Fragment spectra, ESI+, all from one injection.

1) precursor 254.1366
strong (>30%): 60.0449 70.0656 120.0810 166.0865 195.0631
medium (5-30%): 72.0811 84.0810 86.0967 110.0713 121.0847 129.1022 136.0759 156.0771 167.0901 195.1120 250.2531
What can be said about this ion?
Tentatively the lipid CAR 4:0 (C11H21NO4, [M+Na]+). This ion alone may not settle the call. Observed at 0.7 min.
Peak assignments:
60.0449 = C2H6NO+
70.0656 = C4H8N+
72.0811 = C4H10N+
84.0810 = C5H10N+
86.0967 = C5H12N+
120.0810 = C8H10N+
136.0759 = C8H10NO+
166.0865 = C9H12NO2+
195.0631 = C8H12NaO4+

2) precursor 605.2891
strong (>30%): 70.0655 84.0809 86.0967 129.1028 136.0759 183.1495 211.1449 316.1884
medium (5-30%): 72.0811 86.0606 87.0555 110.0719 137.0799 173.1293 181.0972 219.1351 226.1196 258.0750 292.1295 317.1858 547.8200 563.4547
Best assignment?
Tentative composition C26H42N6NaO9+. This ion alone may not settle the call. Observed at 2.2 min.
Peak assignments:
70.0655 = C4H8N+
72.0811 = C4H10N+
84.0809 = C5H10N+
86.0606 = C4H8NO+
86.0967 = C5H12N+
87.0555 = C3H7N2O+
110.0719 = C5H8N3+
129.1028 = C6H13N2O+
136.0759 = C8H10NO+
181.0972 = C9H13N2O2+
183.1495 = C10H19N2O+
211.1449 = C11H19N2O2+
292.1295 = C14H18N3O4+
316.1884 = C17H27NNaO3+
317.1858 = C18H25N2O3+

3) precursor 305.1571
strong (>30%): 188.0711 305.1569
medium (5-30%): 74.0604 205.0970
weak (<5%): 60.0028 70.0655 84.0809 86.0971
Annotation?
Fragments with one fitting formula: 86.0971 C5H12N+, 84.0809 C5H10N+, 74.0604 C3H8NO+, 70.0655 C4H8N+. Observed at 1.6 min.

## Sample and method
Organism or sample type: Mus musculus
Instrument: Q Exactive
Preparation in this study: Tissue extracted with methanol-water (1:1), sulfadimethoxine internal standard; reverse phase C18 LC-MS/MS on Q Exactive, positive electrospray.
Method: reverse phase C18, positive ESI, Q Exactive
Extract: methanol-water (1:1)
Data set: ABX 3D Mouse Plates 1-16
Keywords: 3DMouse
Repository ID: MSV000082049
